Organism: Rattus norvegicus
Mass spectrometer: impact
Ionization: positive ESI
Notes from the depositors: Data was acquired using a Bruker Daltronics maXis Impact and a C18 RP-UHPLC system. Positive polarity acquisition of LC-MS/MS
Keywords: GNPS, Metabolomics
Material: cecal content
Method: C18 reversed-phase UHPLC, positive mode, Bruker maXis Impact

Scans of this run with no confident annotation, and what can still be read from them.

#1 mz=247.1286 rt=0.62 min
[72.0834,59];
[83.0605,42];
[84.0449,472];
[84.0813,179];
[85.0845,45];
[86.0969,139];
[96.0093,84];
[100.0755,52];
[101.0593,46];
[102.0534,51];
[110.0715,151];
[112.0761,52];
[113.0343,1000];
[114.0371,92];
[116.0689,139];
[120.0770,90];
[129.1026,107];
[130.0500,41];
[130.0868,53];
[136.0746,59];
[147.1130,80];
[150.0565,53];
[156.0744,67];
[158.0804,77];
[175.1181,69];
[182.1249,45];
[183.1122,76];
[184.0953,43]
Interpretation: Best ion formula, uncertain: C10H19N2O5+.
Fragment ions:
- 83.0605 = C4H7N2+ loss of C6H12O5
- 84.0449 = C4H6NO+ loss of C6H13NO4
- 84.0813 = C5H10N+ loss of C5H9NO5
- 86.0969 = C5H12N+ loss of C5H7NO5
- 100.0755 = C5H10NO+ loss of C5H9NO4
- 101.0593 = C5H9O2+ loss of C5H10N2O3
- 112.0761 = C6H10NO+ loss of C4H9NO4
- 113.0343 = C4H5N2O2+ loss of C6H14O3
- 130.0500 = C5H8NO3+ loss of C5H11NO2
- 136.0746 = C8H10NO+ loss of C2H9NO4
- 147.1130 = C6H15N2O2+ loss of C4H4O3
- 158.0804 = C7H12NO3+ loss of C3H7NO2
- 183.1122 = C9H15N2O2+ loss of CH2O2 + H2O
- 184.0953 = C9H14NO3+ loss of CH5NO2

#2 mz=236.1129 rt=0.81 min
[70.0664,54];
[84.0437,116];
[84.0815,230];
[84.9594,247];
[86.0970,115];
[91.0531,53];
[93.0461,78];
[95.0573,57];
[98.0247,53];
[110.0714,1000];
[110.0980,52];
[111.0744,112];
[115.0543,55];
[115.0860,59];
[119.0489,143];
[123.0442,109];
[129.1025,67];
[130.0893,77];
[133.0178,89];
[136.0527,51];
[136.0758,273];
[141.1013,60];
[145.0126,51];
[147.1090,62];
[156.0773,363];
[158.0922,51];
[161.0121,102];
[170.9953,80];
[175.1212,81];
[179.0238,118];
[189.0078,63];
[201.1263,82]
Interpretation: By mass alone: 115.0860 C5H11N2O+, 91.0531 C7H7+, 86.0970 C5H12N+, 84.0815 C5H10N+, 84.0437 C4H6NO+. Possible markers: 84.0815 (lysine or pipecolate immonium). Ranked ion formulas (unconfirmed): C9H18NO6+ 0.41.

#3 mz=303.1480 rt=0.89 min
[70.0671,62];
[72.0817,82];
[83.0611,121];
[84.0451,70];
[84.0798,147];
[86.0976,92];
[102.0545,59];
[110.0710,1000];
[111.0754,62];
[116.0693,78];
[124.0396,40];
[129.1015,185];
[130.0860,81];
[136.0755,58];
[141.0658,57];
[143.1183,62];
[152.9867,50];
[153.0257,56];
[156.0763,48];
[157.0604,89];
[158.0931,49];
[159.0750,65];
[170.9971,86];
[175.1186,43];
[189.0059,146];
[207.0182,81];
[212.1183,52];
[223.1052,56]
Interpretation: By mass alone: 159.0750 C6H11N2O3+, 143.1183 C7H15N2O+, 136.0755 C8H10NO+, 116.0693 C5H10NO2+, 102.0545 C4H8NO2+, 84.0798 C5H10N+, 84.0451 C4H6NO+, 83.0611 C4H7N2+. Ranked ion formulas (unconfirmed): C12H23N4O3S+ 0.15.

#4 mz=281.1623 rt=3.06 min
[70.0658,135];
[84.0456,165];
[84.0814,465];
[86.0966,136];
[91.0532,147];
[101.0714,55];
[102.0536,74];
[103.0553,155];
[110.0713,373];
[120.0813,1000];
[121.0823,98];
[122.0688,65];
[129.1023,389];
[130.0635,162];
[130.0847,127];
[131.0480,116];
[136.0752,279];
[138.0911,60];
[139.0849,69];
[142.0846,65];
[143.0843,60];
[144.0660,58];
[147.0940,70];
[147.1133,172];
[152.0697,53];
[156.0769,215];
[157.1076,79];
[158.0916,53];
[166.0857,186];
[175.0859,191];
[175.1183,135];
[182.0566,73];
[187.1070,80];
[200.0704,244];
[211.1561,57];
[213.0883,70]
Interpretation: By mass alone: 144.0660 C6H10NO3+, 143.0843 C11H11+, 138.0911 C8H12NO+, 102.0536 C4H8NO2+, 101.0714 C4H9N2O+, 91.0532 C7H7+, 86.0966 C5H12N+, 84.0814 C5H10N+, 70.0658 C4H8N+. Possible markers: 84.0814 (lysine or pipecolate immonium). Ranked ion formulas (unconfirmed): C18H21N2O+ 0.16.

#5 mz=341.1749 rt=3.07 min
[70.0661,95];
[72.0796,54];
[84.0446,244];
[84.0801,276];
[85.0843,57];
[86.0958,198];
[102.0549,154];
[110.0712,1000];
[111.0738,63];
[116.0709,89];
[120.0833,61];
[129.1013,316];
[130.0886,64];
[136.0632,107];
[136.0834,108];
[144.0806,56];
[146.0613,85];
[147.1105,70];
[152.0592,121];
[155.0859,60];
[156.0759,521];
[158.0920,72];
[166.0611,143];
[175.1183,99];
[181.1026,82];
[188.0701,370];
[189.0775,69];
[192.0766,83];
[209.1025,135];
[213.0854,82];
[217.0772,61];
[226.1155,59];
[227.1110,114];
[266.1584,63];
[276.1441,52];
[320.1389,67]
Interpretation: By mass alone: 155.0859 C12H11+, 144.0806 C10H10N+, 116.0709 C5H10NO2+, 102.0549 C4H8NO2+, 86.0958 C5H12N+, 84.0801 C5H10N+, 84.0446 C4H6NO+, 72.0796 C4H10N+. Possible markers: 86.0958 (leucine or isoleucine immonium), 84.0801 (lysine or pipecolate immonium), 84.0446 (glutamate or glutamine fragment).

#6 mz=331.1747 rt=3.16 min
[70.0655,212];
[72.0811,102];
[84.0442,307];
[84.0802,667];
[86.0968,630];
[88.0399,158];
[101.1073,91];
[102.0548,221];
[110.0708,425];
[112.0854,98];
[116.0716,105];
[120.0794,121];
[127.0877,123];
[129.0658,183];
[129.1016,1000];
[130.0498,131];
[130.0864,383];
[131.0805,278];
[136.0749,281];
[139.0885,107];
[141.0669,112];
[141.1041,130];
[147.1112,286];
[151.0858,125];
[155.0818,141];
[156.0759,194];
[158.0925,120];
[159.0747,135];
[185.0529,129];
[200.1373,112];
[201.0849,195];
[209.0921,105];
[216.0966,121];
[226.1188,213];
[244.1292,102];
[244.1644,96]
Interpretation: By mass alone: 147.1112 C6H15N2O2+, 131.0805 C5H11N2O2+, 130.0864 C6H12NO2+, 130.0498 C5H8NO3+, 102.0548 C4H8NO2+, 101.1073 C5H13N2+, 88.0399 C3H6NO2+, 86.0968 C5H12N+, 84.0802 C5H10N+, 84.0442 C4H6NO+, 72.0811 C4H10N+, 70.0655 C4H8N+. Possible markers: 86.0968 (leucine or isoleucine immonium), 84.0802 (lysine or pipecolate immonium), 84.0442 (glutamate or glutamine fragment). Ranked ion formulas (unconfirmed): C17H23N4O3+ 0.31.

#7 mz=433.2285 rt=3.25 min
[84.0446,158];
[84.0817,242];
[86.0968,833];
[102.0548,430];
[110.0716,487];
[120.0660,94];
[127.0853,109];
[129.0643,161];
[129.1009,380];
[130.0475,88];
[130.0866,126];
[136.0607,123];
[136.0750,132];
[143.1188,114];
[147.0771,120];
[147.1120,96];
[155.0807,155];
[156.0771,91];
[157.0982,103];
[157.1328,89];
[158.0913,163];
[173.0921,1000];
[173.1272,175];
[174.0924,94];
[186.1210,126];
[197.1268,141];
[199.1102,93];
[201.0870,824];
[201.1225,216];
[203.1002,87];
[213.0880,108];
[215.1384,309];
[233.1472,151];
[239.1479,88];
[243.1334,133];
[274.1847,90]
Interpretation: By mass alone: 158.0913 C6H12N3O2+, 147.1120 C6H15N2O2+, 130.0866 C6H12NO2+, 102.0548 C4H8NO2+, 86.0968 C5H12N+, 84.0446 C4H6NO+. Possible markers: 86.0968 (leucine or isoleucine immonium), 84.0446 (glutamate or glutamine fragment).

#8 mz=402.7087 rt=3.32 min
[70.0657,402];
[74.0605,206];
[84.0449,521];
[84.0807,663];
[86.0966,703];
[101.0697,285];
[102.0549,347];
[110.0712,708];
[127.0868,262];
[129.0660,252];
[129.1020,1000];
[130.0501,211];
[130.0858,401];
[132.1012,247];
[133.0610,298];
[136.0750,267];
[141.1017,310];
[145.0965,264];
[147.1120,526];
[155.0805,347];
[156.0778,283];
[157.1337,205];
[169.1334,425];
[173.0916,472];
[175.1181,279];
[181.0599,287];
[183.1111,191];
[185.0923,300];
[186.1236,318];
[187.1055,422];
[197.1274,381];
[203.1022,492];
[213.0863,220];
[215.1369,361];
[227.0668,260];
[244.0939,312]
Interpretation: By mass alone: 169.1334 C9H17N2O+, 157.1337 C8H17N2O+, 147.1120 C6H15N2O2+, 145.0965 C6H13N2O2+, 130.0501 C5H8NO3+, 127.0868 C6H11N2O+, 102.0549 C4H8NO2+, 101.0697 C4H9N2O+, 86.0966 C5H12N+, 84.0807 C5H10N+, 84.0449 C4H6NO+, 74.0605 C3H8NO+, 70.0657 C4H8N+. Possible markers: 86.0966 (leucine or isoleucine immonium), 84.0807 (lysine or pipecolate immonium), 84.0449 (glutamate or glutamine fragment).

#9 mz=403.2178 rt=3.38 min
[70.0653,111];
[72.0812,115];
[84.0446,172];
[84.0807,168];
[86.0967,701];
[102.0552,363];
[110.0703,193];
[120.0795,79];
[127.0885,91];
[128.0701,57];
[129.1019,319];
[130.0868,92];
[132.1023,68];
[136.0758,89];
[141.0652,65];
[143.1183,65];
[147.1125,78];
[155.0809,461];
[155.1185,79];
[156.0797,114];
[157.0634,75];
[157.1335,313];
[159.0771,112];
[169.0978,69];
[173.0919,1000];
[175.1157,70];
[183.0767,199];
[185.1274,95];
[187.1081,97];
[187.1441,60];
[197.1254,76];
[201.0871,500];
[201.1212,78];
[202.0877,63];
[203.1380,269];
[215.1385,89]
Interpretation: Ion C17H31N4O7+, likely [M+H]+ of C17H30N4O7; structure open.
Fragment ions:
- 70.0653 = C4H8N+
- 72.0812 = C4H10N+
- 84.0446 = C4H6NO+
- 84.0807 = C5H10N+
- 86.0967 = C5H12N+
- 102.0552 = C4H8NO2+
- 110.0703 = C5H8N3+
- 128.0701 = C6H10NO2+
- 130.0868 = C6H12NO2+
- 132.1023 = C6H14NO2+
- 136.0758 = C8H10NO+
- 141.0652 = C6H9N2O2+
- 143.1183 = C7H15N2O+
- 147.1125 = C6H15N2O2+
- 155.0809 = C7H11N2O2+
- 156.0797 = C11H10N+
- 157.0634 = C11H9O+
- 157.1335 = C8H17N2O+
- 173.0919 = C7H13N2O3+
- 183.0767 = C8H11N2O3+
- 185.1274 = C9H17N2O2+
- 187.1081 = C8H15N2O3+
- 187.1441 = C9H19N2O2+
- 201.0871 = C8H13N2O4+
- 203.1380 = C9H19N2O3+
- 215.1385 = C10H19N2O3+ loss of C7H12N2O4

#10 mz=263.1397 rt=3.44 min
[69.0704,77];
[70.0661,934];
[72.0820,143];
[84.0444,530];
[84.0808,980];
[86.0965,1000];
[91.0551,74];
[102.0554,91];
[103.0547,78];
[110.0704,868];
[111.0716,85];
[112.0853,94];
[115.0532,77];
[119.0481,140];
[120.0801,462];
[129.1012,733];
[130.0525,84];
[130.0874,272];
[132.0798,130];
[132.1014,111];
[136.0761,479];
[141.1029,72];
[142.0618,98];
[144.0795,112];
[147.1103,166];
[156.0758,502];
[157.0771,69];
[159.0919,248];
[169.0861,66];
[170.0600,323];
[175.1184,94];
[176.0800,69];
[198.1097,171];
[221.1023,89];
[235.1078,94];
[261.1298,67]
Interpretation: Best ion formula, uncertain: C11H23N2O3S+. Likely class: Carboxylic acids and derivatives. Possibly formed in the source.
Fragment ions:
- 69.0704 = C5H9+ loss of C6H14N2O3S
- 84.0444 = C4H6NO+ loss of C7H17NO2S
- 84.0808 = C5H10N+ loss of C6H13NO3S
- 86.0965 = C5H12N+ loss of C6H11NO3S
- 102.0554 = C4H8NO2+ loss of C7H15NOS
- 103.0547 = C8H7+ loss of C3H16N2O3S
- 115.0532 = C9H7+ loss of C2H16N2O3S
- 119.0481 = C8H7O+ loss of C3H16N2O2S
- 132.0798 = C9H10N+ loss of C2H13NO3S
- 132.1014 = C6H14NO2+ loss of C5H9NOS
- 136.0761 = C8H10NO+ loss of C3H13NO2S
- 144.0795 = C10H10N+ loss of CH13NO3S
- 159.0919 = C10H11N2+ loss of CH12O3S
- 169.0861 = C9H13O3+ loss of C2H10N2S

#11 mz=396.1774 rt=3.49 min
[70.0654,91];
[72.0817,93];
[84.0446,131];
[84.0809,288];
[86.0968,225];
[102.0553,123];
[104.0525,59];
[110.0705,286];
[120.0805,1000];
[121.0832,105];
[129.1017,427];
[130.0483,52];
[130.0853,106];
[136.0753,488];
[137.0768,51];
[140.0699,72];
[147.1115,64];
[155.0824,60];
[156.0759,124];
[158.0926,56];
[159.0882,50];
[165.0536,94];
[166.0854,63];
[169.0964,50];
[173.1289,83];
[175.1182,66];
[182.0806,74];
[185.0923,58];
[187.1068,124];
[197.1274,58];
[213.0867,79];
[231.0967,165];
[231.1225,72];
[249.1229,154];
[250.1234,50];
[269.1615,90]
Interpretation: Best ion formula, uncertain: C18H26N3O7+.
Fragment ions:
- 70.0654 = C4H8N+
- 84.0446 = C4H6NO+
- 84.0809 = C5H10N+
- 86.0968 = C5H12N+
- 102.0553 = C4H8NO2+
- 110.0705 = C5H8N3+
- 130.0483 = C5H8NO3+
- 130.0853 = C6H12NO2+
- 136.0753 = C8H10NO+
- 140.0699 = C7H10NO2+
- 147.1115 = C6H15N2O2+
- 156.0759 = C6H10N3O2+
- 158.0926 = C6H12N3O2+
- 165.0536 = C9H9O3+
- 166.0854 = C9H12NO2+
- 169.0964 = C8H13N2O2+
- 173.1289 = C8H17N2O2+
- 182.0806 = C9H12NO3+
- 185.0923 = C8H13N2O3+
- 187.1068 = C8H15N2O3+
- 197.1274 = C10H17N2O2+ loss of C8H9NO5
- 213.0867 = C9H13N2O4+ loss of C9H13NO3
- 231.0967 = C9H15N2O5+ loss of C9H11NO2
- 231.1225 = C11H19O5+ loss of C7H7N3O2
- 249.1229 = C13H17N2O3+ loss of C5H9NO4

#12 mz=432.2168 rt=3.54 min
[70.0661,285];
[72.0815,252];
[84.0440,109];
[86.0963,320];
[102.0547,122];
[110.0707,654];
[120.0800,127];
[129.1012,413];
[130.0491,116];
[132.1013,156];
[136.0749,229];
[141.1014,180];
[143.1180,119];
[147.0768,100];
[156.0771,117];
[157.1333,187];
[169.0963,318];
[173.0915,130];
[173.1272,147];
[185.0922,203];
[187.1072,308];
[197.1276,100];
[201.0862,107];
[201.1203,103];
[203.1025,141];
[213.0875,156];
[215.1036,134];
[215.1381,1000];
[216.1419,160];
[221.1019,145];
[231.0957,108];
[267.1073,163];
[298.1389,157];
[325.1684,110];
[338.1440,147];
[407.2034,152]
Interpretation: By mass alone: 157.1333 C8H17N2O+, 143.1180 C7H15N2O+, 130.0491 C5H8NO3+, 102.0547 C4H8NO2+, 86.0963 C5H12N+, 84.0440 C4H6NO+, 72.0815 C4H10N+. Possible markers: 86.0963 (leucine or isoleucine immonium).

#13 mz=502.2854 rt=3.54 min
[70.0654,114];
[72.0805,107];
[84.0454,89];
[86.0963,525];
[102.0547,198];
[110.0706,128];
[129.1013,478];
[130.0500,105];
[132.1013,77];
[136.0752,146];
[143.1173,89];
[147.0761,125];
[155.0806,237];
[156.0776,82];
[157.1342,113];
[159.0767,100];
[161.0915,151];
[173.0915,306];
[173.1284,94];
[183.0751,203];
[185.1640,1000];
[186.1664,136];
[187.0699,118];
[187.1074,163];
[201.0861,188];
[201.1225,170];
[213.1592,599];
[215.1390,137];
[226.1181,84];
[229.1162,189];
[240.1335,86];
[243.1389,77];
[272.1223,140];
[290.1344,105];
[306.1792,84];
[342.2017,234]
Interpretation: Best ion formula, uncertain: C22H40N5O8+. This spectrum alone may not be enough to confirm it.
Fragment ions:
- 70.0654 = C4H8N+
- 72.0805 = C4H10N+
- 86.0963 = C5H12N+
- 102.0547 = C4H8NO2+
- 110.0706 = C5H8N3+
- 130.0500 = C5H8NO3+
- 132.1013 = C6H14NO2+
- 136.0752 = C8H10NO+
- 143.1173 = C7H15N2O+
- 147.0761 = C5H11N2O3+
- 155.0806 = C7H11N2O2+
- 159.0767 = C6H11N2O3+
- 161.0915 = C6H13N2O3+
- 173.0915 = C7H13N2O3+
- 173.1284 = C8H17N2O2+
- 183.0751 = C8H11N2O3+
- 185.1640 = C10H21N2O+
- 187.0699 = C7H11N2O4+
- 187.1074 = C8H15N2O3+
- 201.0861 = C8H13N2O4+
- 201.1225 = C9H17N2O3+
- 213.1592 = C11H21N2O2+
- 215.1390 = C10H19N2O3+
- 226.1181 = C10H16N3O3+
- 240.1335 = C11H18N3O3+
- 272.1223 = C11H18N3O5+
- 290.1344 = C11H20N3O6+
- 306.1792 = C16H24N3O3+ loss of C6H16N2O5
- 342.2017 = C16H28N3O5+ loss of C6H12N2O3

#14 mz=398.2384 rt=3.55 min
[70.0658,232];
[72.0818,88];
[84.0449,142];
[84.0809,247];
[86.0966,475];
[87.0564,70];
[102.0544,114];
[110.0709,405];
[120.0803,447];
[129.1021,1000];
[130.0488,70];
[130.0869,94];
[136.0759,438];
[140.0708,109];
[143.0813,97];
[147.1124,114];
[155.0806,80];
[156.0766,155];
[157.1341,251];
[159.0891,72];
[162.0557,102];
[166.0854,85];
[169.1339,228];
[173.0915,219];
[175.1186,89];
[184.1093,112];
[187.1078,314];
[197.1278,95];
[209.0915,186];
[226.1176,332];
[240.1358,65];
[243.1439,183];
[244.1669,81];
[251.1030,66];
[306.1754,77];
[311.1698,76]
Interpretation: Best ion formula, uncertain: C18H32N5O5+. This ion alone may not settle the call.
Fragment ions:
- 70.0658 = C4H8N+
- 84.0449 = C4H6NO+
- 84.0809 = C5H10N+
- 86.0966 = C5H12N+
- 102.0544 = C4H8NO2+
- 110.0709 = C5H8N3+
- 130.0488 = C5H8NO3+
- 136.0759 = C8H10NO+
- 140.0708 = C7H10NO2+
- 143.0813 = C6H11N2O2+
- 147.1124 = C6H15N2O2+
- 155.0806 = C7H11N2O2+
- 156.0766 = C6H10N3O2+
- 166.0854 = C9H12NO2+
- 169.1339 = C9H17N2O+
- 173.0915 = C7H13N2O3+
- 175.1186 = C6H15N4O2+
- 187.1078 = C8H15N2O3+
- 197.1278 = C10H17N2O2+
- 209.0915 = C10H13N2O3+ loss of C8H19N3O2
- 226.1176 = C10H16N3O3+ loss of C8H16N2O2
- 240.1358 = C16H18NO+ loss of C2H14N4O4
- 243.1439 = C10H19N4O3+ loss of C8H13NO2
- 251.1030 = C12H15N2O4+ loss of C6H17N3O
- 306.1754 = C11H24N5O5+ loss of C7H8
- 311.1698 = C14H23N4O4+ loss of C4H9NO

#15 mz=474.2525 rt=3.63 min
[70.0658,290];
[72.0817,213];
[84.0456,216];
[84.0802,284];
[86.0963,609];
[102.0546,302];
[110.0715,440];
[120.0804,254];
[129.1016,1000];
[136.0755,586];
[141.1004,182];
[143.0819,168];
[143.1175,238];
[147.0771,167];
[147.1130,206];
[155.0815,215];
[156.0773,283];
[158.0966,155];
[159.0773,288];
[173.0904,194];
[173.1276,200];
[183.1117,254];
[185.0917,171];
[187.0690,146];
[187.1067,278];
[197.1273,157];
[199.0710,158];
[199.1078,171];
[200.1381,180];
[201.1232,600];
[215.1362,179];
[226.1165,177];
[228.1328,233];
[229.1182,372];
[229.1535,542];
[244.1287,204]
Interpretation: Ion C20H36N5O8+, likely [M+H]+ of C20H35N5O8; structure open. A better scan would help confirm this.
Fragment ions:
- 70.0658 = C4H8N+
- 84.0802 = C5H10N+
- 86.0963 = C5H12N+
- 102.0546 = C4H8NO2+
- 110.0715 = C5H8N3+
- 136.0755 = C8H10NO+
- 143.0819 = C6H11N2O2+
- 143.1175 = C7H15N2O+
- 147.1130 = C6H15N2O2+
- 155.0815 = C7H11N2O2+
- 158.0966 = C11H12N+
- 173.1276 = C8H17N2O2+
- 183.1117 = C9H15N2O2+
- 185.0917 = C8H13N2O3+
- 187.0690 = C5H9N5O3+•
- 187.1067 = C8H15N2O3+
- 197.1273 = C10H17N2O2+
- 199.0710 = C8H11N2O4+
- 199.1078 = C9H15N2O3+
- 200.1381 = C9H18N3O2+
- 201.1232 = C9H17N2O3+
- 226.1165 = C10H16N3O3+
- 228.1328 = C10H18N3O3+
- 229.1182 = C10H17N2O4+
- 229.1535 = C11H21N2O3+
- 244.1287 = C10H18N3O4+

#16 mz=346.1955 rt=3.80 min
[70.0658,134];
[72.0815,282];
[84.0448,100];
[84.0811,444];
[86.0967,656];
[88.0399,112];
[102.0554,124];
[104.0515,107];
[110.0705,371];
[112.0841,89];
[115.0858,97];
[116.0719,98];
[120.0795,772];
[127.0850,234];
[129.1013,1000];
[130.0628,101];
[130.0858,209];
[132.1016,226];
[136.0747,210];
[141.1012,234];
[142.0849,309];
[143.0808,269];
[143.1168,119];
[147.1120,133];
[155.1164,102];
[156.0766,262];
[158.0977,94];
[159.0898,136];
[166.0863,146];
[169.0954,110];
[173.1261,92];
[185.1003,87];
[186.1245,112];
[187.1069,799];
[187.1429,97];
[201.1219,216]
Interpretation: Tentatively Leu-Asp-Val, CC(C)CC(N)C(=O)NC(CC(=O)O)C(=O)NC(C(=O)O)C(C)C or a related isomer (C15H27N3O6, [M+H]+).
Fragment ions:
- 70.0658 = C4H8N+
- 72.0815 = C4H10N+
- 84.0448 = C4H6NO+
- 84.0811 = C5H10N+
- 86.0967 = C5H12N+
- 88.0399 = C3H6NO2+
- 102.0554 = C4H8NO2+
- 110.0705 = C5H8N3+
- 115.0858 = C5H11N2O+
- 130.0858 = C6H12NO2+
- 132.1016 = C6H14NO2+
- 136.0747 = C8H10NO+
- 141.1012 = C7H13N2O+
- 142.0849 = C7H12NO2+
- 143.0808 = C6H11N2O2+
- 143.1168 = C7H15N2O+
- 147.1120 = C6H15N2O2+ loss of C9H13NO4
- 155.1164 = C8H15N2O+ loss of C7H13NO5
- 156.0766 = C6H10N3O2+ loss of C9H18O4
- 166.0863 = C9H12NO2+ loss of C6H16N2O4
- 169.0954 = C8H13N2O2+ loss of C7H15NO4
- 187.1069 = C8H15N2O3+ loss of C7H13NO3
- 187.1429 = C9H19N2O2+ loss of C6H9NO4
- 201.1219 = C9H17N2O3+ loss of C6H11NO3
